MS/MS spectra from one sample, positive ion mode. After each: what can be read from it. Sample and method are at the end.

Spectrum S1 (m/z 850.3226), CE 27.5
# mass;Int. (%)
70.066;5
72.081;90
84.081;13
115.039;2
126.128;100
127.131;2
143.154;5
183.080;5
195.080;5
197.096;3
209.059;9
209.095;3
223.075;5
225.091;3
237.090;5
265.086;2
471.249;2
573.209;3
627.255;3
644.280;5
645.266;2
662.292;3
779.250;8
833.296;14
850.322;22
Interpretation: Neutral losses: NH3 to 833.296. Fragments with one fitting formula: 126.128 C8H16N+, 84.081 C5H10N+, 72.081 C4H10N+.

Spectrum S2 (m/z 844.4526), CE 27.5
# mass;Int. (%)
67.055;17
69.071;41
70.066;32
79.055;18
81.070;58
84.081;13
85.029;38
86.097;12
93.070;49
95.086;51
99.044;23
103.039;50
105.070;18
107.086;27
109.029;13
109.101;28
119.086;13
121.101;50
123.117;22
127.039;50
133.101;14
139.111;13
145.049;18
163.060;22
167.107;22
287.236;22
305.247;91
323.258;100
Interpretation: Fragments with one fitting formula: 139.111 C9H15O+, 133.101 C10H13+, 127.039 C6H7O3+, 123.117 C9H15+, 121.101 C9H13+, 119.086 C9H11+, 109.101 C8H13+, 109.029 C6H5O2+, 107.086 C8H11+, 105.070 C8H9+, 103.039 C4H7O3+, 99.044 C5H7O2+, 95.086 C7H11+, 93.070 C7H9+, 86.097 C5H12N+, 85.029 C4H5O2+, 84.081 C5H10N+, 81.070 C6H9+, 79.055 C6H7+, 67.055 C5H7+.

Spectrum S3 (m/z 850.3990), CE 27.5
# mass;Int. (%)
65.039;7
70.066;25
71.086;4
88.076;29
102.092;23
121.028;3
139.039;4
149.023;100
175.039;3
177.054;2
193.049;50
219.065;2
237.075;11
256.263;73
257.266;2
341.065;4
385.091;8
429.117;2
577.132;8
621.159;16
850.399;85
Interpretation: Fragments with one fitting formula: 102.092 C5H12NO+, 88.076 C4H10NO+.

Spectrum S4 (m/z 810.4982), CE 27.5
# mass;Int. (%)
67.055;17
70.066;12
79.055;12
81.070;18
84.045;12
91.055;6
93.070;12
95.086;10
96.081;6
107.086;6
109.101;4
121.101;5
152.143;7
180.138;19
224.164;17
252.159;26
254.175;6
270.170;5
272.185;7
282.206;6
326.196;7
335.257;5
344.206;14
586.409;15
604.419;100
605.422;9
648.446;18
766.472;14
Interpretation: Neutral losses: C6H10O5 to 648.446. Fragments with one fitting formula: 152.143 C10H18N+, 107.086 C8H11+, 96.081 C6H10N+, 95.086 C7H11+, 93.070 C7H9+, 91.055 C7H7+, 84.045 C4H6NO+, 81.070 C6H9+, 79.055 C6H7+, 70.066 C4H8N+.

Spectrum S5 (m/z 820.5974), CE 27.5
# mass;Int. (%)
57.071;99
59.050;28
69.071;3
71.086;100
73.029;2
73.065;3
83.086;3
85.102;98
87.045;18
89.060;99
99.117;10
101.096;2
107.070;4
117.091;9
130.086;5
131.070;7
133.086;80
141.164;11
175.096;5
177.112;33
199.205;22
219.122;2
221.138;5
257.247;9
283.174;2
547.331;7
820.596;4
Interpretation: Ion C40H86NO15+, likely [M+NH4]+ of C40H82O15; structure open. Estimated probability 0.85.
Peak assignments: 57.071 C4H9+; 59.050 C3H7O+; 71.086 C5H11+; 85.102 C6H13+; 87.045 C4H7O2+; 89.060 C4H9O2+; 99.117 C7H15+; 107.070 C4H11O3+; 117.091 C6H13O2+; 131.070 C6H11O3+; 133.086 C6H13O3+; 141.164 C10H21+; 175.096 C8H15O4+; 177.112 C8H17O4+; 199.205 C13H27O+; 221.138 C10H21O5+; 257.247 C16H33O2+; 820.596 C40H86NO15+ (precursor)
Structure candidates for C40H82O15 [M+NH4]+, most likely first: CCCCCCCCCCCCOCCOCCOCCOCCOCCOCCOCCOCCOCCOCCOCCOCCOCCOCCO: 30%; other: 70%

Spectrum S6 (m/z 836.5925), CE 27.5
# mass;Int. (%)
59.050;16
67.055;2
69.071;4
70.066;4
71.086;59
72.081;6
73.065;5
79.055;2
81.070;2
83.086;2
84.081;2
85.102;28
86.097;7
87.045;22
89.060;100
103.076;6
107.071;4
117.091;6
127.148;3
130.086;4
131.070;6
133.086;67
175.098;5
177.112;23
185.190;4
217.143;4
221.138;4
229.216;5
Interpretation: [M+NH4]+ of C40H82O16; a weak lead is CCCCCCCCCCOCCOCCOCCOCCOCCOCCOCCOCCOCCOCCOCCOCCOCCOCCOCCO or something close to it. Estimated probability 0.50.
Peak assignments: 59.050 C3H7O+; 69.071 C5H9+; 71.086 C5H11+; 73.065 C4H9O+; 85.102 C6H13+; 87.045 C4H7O2+; 89.060 C4H9O2+; 103.076 C5H11O2+; 117.091 C6H13O2+; 131.070 C6H11O3+; 133.086 C6H13O3+; 175.098 C8H15O4+; 177.112 C8H17O4+; 185.190 C12H25O+; 217.143 C11H21O4+; 221.138 C10H21O5+; 229.216 C14H29O2+
Structure candidates for C40H82O16 [M+NH4]+, most likely first: CCCCCCCCCCOCCOCCOCCOCCOCCOCCOCCOCCOCCOCCOCCOCCOCCOCCOCCO: 29%; other: 71%

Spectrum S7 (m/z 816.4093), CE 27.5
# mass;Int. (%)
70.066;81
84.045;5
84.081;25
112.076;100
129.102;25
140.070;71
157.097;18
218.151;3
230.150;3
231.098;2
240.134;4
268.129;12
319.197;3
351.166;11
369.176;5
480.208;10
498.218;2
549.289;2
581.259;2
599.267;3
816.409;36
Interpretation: Fragments with one fitting formula: 157.097 C7H13N2O2+, 140.070 C7H10NO2+, 129.102 C6H13N2O+, 112.076 C6H10NO+, 84.081 C5H10N+, 84.045 C4H6NO+.

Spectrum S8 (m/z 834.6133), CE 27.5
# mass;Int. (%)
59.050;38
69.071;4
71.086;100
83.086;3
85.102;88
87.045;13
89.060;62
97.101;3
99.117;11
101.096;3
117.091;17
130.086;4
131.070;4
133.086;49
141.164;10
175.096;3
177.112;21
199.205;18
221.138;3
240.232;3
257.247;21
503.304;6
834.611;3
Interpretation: [M+NH4]+ of C41H84O15; a weak lead is CCCCCCCCCCCCCOCCOCCOCCOCCOCCOCCOCCOCCOCCOCCOCCOCCOCCOCCO or something close to it. Likely class: Organooxygen compounds. Estimated probability 0.52.
Peak assignments: 59.050 C3H7O+; 69.071 C5H9+; 71.086 C5H11+; 85.102 C6H13+; 87.045 C4H7O2+; 89.060 C4H9O2+; 99.117 C7H15+; 117.091 C6H13O2+; 131.070 C6H11O3+; 133.086 C6H13O3+; 141.164 C10H21+; 177.112 C8H17O4+; 199.205 C13H27O+; 257.247 C16H33O2+; 834.611 C41H88NO15+ (precursor)
Structure candidates for C41H84O15 [M+NH4]+, most likely first: CCCCCCCCCCCCCOCCOCCOCCOCCOCCOCCOCCOCCOCCOCCOCCOCCOCCOCCO: 15%; CCCCCCCCCCOCC(C)OCC(C)OCC(C)OCCOCCOCCOCCOCCOCCOCCOCCOCCOCCOCCO (in silico): 10%; other: 75%

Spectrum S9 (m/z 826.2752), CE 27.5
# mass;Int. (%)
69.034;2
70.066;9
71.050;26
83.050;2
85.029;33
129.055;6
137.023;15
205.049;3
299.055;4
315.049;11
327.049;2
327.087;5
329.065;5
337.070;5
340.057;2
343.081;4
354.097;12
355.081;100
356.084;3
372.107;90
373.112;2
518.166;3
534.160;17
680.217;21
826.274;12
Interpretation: Ion C37H48NO20+, likely [M+H]+ of C37H47NO20; structure open. Estimated probability 0.80.
Peak assignments: 70.066 C4H8N+; 71.050 C4H7O+; 85.029 C4H5O2+; 129.055 C6H9O3+; 137.023 C7H5O3+; 315.049 C16H11O7+; 327.087 C18H15O6+; 329.065 C17H13O7+; 337.070 C19H13O6+; 354.097 C19H16NO6+; 355.081 C19H15O7+; 372.107 C19H18NO7+; 534.160 C25H28NO12+; 680.217 C31H38NO16+ loss of C6H10O4; 826.274 C37H48NO20+ (precursor)
Structure candidates for C37H47NO20 [M+H]+, most likely first: CC1OC(OCC2OC(Oc3c(-c4ccc(O)c(O)c4)oc4c(C5CCCN5)c(O)cc(O)c4c3=O)C(OC3OC(C)C(O)C(O)C3O)C(O)C2O)C(O)C(O)C1O (in silico): 12%; other: 88%

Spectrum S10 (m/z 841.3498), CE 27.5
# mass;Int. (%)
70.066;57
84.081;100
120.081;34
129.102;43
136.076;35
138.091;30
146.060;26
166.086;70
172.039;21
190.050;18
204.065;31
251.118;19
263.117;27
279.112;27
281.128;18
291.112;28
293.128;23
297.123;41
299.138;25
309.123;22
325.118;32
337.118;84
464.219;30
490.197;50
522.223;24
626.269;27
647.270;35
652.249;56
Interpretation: [M+H]+ of C41H52N4O15; a weak lead is COC(=O)C1C(=O)c2c([nH]c(Cc3[nH]c(C=O)c(C)c3CCOC3OC(CO)C(O)C(O)C3O)c2C)C1c1[nH]c(CC2NC(=O)C(C(O)CO)=C2C)c(C)c1CCC(=O)O or something close to it. Estimated probability 0.54.
Peak assignments: 70.066 C4H8N+; 84.081 C5H10N+; 120.081 C8H10N+; 129.102 C6H13N2O+; 136.076 C8H10NO+; 138.091 C8H12NO+; 146.060 C9H8NO+; 166.086 C9H12NO2+; 172.039 C10H6NO2+; 190.050 C10H8NO3+; 204.065 C11H10NO3+; 251.118 C16H15N2O+; 263.117 C17H15N2O+; 279.112 C17H15N2O2+; 291.112 C18H15N2O2+; 293.128 C18H17N2O2+; 297.123 C17H17N2O3+; 299.138 C17H19N2O3+; 309.123 C18H17N2O3+; 325.118 C18H17N2O4+; 337.118 C19H17N2O4+; 464.219 C26H30N3O5+; 490.197 C27H28N3O6+; 522.223 C28H32N3O7+; 652.249 C33H38N3O11+ loss of C8H15NO4
Structure candidates for C41H52N4O15 [M+H]+, most likely first: COC(=O)C1C(=O)c2c([nH]c(Cc3[nH]c(C=O)c(C)c3CCOC3OC(CO)C(O)C(O)C3O)c2C)C1c1[nH]c(CC2NC(=O)C(C(O)CO)=C2C)c(C)c1CCC(=O)O: 54%; COC(=O)C1C(=O)c2c([nH]c(Cc3[nH]c(C=O)c(C)c3CCO)c2C)C1c1[nH]c(CC2NC(=O)C(C(O)CO)=C2C)c(C)c1CCC(=O)OC1OC(CO)C(O)C(O)C1O (in silico): 3%; other: 43%

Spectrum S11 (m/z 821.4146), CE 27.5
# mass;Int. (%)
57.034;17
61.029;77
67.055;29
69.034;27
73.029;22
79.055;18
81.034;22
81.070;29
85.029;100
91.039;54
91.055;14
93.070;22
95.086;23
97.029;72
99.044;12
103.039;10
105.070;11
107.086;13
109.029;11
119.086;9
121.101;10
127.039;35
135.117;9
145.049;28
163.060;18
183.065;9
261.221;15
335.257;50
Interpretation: Tentative composition C39H65O18+. Estimated probability 0.56.
Peak assignments: 57.034 C3H5O+; 61.029 C2H5O2+; 67.055 C5H7+; 69.034 C4H5O+; 73.029 C3H5O2+; 79.055 C6H7+; 81.034 C5H5O+; 81.070 C6H9+; 85.029 C4H5O2+; 91.039 C3H7O3+; 91.055 C7H7+; 93.070 C7H9+; 95.086 C7H11+; 97.029 C5H5O2+; 99.044 C5H7O2+; 103.039 C4H7O3+; 105.070 C8H9+; 107.086 C8H11+; 109.029 C6H5O2+; 119.086 C9H11+; 121.101 C9H13+; 127.039 C6H7O3+; 135.117 C10H15+; 145.049 C6H9O4+; 163.060 C6H11O5+; 183.065 C9H11O4+; 261.221 C18H29O+; 335.257 C21H35O3+

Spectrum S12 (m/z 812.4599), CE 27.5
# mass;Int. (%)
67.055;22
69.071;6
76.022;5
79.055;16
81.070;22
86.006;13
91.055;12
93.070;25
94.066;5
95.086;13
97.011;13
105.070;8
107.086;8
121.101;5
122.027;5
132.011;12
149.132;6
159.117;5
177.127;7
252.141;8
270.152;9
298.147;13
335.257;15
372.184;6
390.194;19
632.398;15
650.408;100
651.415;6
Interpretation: Neutral losses: C6H10O5 to 650.408, C6H12O6 to 632.398. Fragments with one fitting formula: 149.132 C11H17+, 121.101 C9H13+, 107.086 C8H11+, 105.070 C8H9+, 95.086 C7H11+, 93.070 C7H9+, 91.055 C7H7+, 81.070 C6H9+, 79.055 C6H7+.

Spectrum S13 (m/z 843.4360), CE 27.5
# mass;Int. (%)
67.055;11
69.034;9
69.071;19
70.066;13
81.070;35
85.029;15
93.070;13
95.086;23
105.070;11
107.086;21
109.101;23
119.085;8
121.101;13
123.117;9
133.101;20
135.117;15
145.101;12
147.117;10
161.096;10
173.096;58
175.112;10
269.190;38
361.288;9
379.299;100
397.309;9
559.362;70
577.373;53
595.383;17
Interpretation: Fragments with one fitting formula: 161.096 C11H13O+, 147.117 C11H15+, 145.101 C11H13+, 135.117 C10H15+, 133.101 C10H13+, 123.117 C9H15+, 121.101 C9H13+, 119.085 C9H11+, 109.101 C8H13+, 107.086 C8H11+, 105.070 C8H9+, 95.086 C7H11+, 93.070 C7H9+, 85.029 C4H5O2+, 81.070 C6H9+, 70.066 C4H8N+.

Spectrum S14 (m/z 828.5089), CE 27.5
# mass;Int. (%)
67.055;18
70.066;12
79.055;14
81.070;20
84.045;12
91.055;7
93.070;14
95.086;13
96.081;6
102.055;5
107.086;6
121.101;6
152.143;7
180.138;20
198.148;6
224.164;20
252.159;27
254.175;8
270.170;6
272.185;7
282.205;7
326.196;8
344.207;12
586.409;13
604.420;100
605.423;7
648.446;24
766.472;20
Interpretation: Neutral losses: C6H12O6 to 648.446. Fragments with one fitting formula: 152.143 C10H18N+, 121.101 C9H13+, 107.086 C8H11+, 102.055 C4H8NO2+, 96.081 C6H10N+, 95.086 C7H11+, 93.070 C7H9+, 91.055 C7H7+, 84.045 C4H6NO+, 81.070 C6H9+, 79.055 C6H7+, 70.066 C4H8N+.

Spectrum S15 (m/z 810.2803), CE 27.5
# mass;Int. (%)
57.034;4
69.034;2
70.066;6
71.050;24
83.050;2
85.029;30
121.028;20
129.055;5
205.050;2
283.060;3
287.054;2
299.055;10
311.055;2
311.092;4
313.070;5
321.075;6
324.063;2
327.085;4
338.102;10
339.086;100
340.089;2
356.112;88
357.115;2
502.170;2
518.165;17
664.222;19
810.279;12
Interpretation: Fragments with one fitting formula: 129.055 C6H9O3+, 85.029 C4H5O2+, 71.050 C4H7O+.

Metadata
Organism listed for the study: Polygonatum cyrtonema
Acquired on: Q Exactive
Study: Reference metabolome of Polygonatum cyrtonema, several tissues, redundant spectra removed
